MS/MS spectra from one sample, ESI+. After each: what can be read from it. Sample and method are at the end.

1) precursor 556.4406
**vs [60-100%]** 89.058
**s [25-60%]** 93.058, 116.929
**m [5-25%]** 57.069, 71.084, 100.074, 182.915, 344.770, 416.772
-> Best ion formula, uncertain: C28H62NO9+. Eluted at 4.4 min.

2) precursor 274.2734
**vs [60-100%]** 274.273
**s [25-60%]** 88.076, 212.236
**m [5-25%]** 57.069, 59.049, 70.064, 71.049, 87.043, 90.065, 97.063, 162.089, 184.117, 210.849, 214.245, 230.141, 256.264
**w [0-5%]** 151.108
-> Likely formula C16H35NO2 ([M+H]+, ion C16H36NO2+). Eluted at 4.5 min.

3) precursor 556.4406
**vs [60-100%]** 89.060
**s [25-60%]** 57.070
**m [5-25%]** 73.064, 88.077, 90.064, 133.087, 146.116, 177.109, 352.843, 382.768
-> Likely formula C28H58O9 ([M+NH4]+, ion C28H62NO9+). A better scan would help confirm this. Confidence 0.93. Eluted at 4.5 min.
Annotated peaks: 57.070 = C4H9+; 73.064 = C4H9O+; 89.060 = C4H9O2+
Structure candidates for C28H58O9 [M+NH4]+, most likely first: Octaethylene glycol monododecyl ether, CCCCCCCCCCCCOCCOCCOCCOCCOCCOCCOCCOCCO, p=0.45; CCCCCCOCCOCCOCCOCCOCCOCCOCCOCCOCCCCCC, p=0.11; other, p=0.44

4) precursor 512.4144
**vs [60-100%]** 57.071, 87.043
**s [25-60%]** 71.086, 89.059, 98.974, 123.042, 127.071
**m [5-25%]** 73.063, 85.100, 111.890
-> Tentatively Dodecylheptaglycol, CCCCCCCCCCCCOCCOCCOCCOCCOCCOCCOCCO or a related isomer (C26H54O8, [M+NH4]+). Confidence 0.51. Eluted at 4.4 min.
Annotated peaks: 57.071 = C4H9+; 71.086 = C5H11+; 87.043 = C4H7O2+; 89.059 = C4H9O2+
Structure candidates for C26H54O8 [M+NH4]+, most likely first: Dodecylheptaglycol, CCCCCCCCCCCCOCCOCCOCCOCCOCCOCCOCCO, p=0.32; other, p=0.68

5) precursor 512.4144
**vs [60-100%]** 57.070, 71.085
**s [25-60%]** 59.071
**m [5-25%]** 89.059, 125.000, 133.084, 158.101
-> Tentatively Dodecylheptaglycol, CCCCCCCCCCCCOCCOCCOCCOCCOCCOCCOCCO or a related isomer (C26H54O8, [M+NH4]+). Confidence 0.50. Eluted at 4.5 min.
Annotated peaks: 57.070 = C4H9+; 71.085 = C5H11+; 89.059 = C4H9O2+
Structure candidates for C26H54O8 [M+NH4]+, most likely first: Dodecylheptaglycol, CCCCCCCCCCCCOCCOCCOCCOCCOCCOCCOCCO, p=0.50; other, p=0.50

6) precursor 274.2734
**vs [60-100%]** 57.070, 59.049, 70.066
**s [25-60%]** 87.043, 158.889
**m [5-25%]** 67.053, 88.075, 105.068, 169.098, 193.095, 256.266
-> Composition C16H36NO2+; not identified further. A better scan would help confirm this. Confidence 0.97. Eluted at 4.5 min.
Annotated peaks: 57.070 = C4H9+; 59.049 = C3H7O+; 70.066 = C4H8N+; 88.075 = C4H10NO+

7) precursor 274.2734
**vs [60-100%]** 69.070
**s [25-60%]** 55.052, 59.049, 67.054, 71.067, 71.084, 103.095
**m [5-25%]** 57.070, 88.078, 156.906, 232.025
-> Best ion formula, uncertain: C16H36NO2+. Confidence 0.67. Eluted at 4.4 min.
Annotated peaks: 57.070 = C4H9+; 59.049 = C3H7O+; 67.054 = C5H7+; 69.070 = C5H9+

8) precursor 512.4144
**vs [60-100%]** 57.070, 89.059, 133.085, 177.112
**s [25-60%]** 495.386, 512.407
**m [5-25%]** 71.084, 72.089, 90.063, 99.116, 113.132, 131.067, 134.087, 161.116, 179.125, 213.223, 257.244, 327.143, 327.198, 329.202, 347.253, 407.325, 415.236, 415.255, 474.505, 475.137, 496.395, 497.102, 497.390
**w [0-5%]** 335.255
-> Composition C26H58NO8+; not identified further. A better scan would help confirm this. Eluted at 4.4 min.

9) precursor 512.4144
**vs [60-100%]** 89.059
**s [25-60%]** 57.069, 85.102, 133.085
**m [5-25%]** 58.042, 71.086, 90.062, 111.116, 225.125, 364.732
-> Tentatively Dodecylheptaglycol, CCCCCCCCCCCCOCCOCCOCCOCCOCCOCCOCCO or a related isomer (C26H54O8, [M+NH4]+). Confidence 0.51. Eluted at 4.5 min.
Annotated peaks: 71.086 = C5H11+; 85.102 = C6H13+; 89.059 = C4H9O2+; 111.116 = C8H15+; 133.085 = C6H13O3+
Structure candidates for C26H54O8 [M+NH4]+, most likely first: Dodecylheptaglycol, CCCCCCCCCCCCOCCOCCOCCOCCOCCOCCOCCO, p=0.51; other, p=0.49

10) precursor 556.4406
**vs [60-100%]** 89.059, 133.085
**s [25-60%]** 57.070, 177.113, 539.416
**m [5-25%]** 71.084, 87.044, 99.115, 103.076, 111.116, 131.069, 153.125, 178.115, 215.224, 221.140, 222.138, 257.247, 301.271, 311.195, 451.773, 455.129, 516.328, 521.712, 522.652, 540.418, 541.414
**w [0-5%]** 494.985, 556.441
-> Tentatively Octaethylene glycol monododecyl ether, CCCCCCCCCCCCOCCOCCOCCOCCOCCOCCOCCOCCO or a related isomer (C28H58O9, [M+NH4]+). Confidence 0.52. Eluted at 4.4 min.
Annotated peaks: 57.070 = C4H9+; 87.044 = C4H7O2+; 89.059 = C4H9O2+; 103.076 = C5H11O2+; 111.116 = C8H15+; 131.069 = C6H11O3+; 133.085 = C6H13O3+; 177.113 = C8H17O4+; 221.140 = C13H19NO2+•; 257.247 = C16H33O2+; 539.416 = C28H59O9+; 556.441 = precursor
Structure candidates for C28H58O9 [M+NH4]+, most likely first: Octaethylene glycol monododecyl ether, CCCCCCCCCCCCOCCOCCOCCOCCOCCOCCOCCOCCO, p=0.43; other, p=0.57

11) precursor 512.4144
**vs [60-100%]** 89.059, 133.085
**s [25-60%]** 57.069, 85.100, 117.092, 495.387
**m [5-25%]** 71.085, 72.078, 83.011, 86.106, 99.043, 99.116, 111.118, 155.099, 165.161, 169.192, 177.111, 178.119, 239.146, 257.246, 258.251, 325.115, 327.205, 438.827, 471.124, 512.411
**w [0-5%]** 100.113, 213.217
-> Composition C26H58NO8+; not identified further. A better scan would help confirm this. Eluted at 4.4 min.

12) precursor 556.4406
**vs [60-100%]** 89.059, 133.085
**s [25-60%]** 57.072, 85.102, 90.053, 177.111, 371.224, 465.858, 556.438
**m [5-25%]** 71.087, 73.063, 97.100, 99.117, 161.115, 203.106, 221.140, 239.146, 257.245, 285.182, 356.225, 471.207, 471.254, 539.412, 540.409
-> Likely formula C28H58O9 ([M+NH4]+, ion C28H62NO9+). Eluted at 4.5 min.

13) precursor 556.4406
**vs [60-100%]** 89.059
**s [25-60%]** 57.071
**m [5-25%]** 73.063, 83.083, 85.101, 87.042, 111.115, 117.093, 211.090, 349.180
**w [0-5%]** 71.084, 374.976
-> Likely formula C28H58O9 ([M+NH4]+, ion C28H62NO9+). Class: Organooxygen compounds. A better scan would help confirm this. Confidence 0.92. Eluted at 4.4 min.
Annotated peaks: 57.071 = C4H9+; 85.101 = C6H13+; 89.059 = C4H9O2+
Structure candidates for C28H58O9 [M+NH4]+, most likely first: Octaethylene glycol monododecyl ether, CCCCCCCCCCCCOCCOCCOCCOCCOCCOCCOCCOCCO, p=0.40; CCCCCCOCCOCCOCCOCCOCCOCCOCCOCCOCCCCCC, p=0.05; CCCCCCCCOCCOCCOCCOCCOCCOCCOCCOCCOCCCC, p=0.05; other, p=0.50

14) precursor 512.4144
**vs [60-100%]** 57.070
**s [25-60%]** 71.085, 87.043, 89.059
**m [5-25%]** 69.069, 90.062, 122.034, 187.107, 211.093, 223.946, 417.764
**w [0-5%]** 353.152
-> Tentatively Dodecylheptaglycol, CCCCCCCCCCCCOCCOCCOCCOCCOCCOCCOCCO or a related isomer (C26H54O8, [M+NH4]+). Confidence 0.61. Eluted at 4.4 min.
Annotated peaks: 57.070 = C4H9+; 69.069 = C5H9+; 71.085 = C5H11+; 87.043 = C4H7O2+; 89.059 = C4H9O2+
Structure candidates for C26H54O8 [M+NH4]+, most likely first: Dodecylheptaglycol, CCCCCCCCCCCCOCCOCCOCCOCCOCCOCCOCCO, p=0.61; other, p=0.39

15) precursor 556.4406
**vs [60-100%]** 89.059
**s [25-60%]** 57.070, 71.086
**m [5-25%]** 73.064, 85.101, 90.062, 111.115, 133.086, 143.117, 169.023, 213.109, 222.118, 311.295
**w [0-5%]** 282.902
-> Likely formula C28H58O9 ([M+NH4]+, ion C28H62NO9+). A better scan would help confirm this. Confidence 0.93. Eluted at 4.4 min.
Annotated peaks: 57.070 = C4H9+; 71.086 = C5H11+; 85.101 = C6H13+; 89.059 = C4H9O2+; 133.086 = C6H13O3+
Structure candidates for C28H58O9 [M+NH4]+, most likely first: Octaethylene glycol monododecyl ether, CCCCCCCCCCCCOCCOCCOCCOCCOCCOCCOCCOCCO, p=0.45; CCCCCCOCCOCCOCCOCCOCCOCCOCCOCCOCCCCCC, p=0.03; other, p=0.52

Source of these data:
MS platform: 6545 Q-TOF LC/MS
Run type: blank
Method: Agilent 6545 Q-TOF LC/MS
Title: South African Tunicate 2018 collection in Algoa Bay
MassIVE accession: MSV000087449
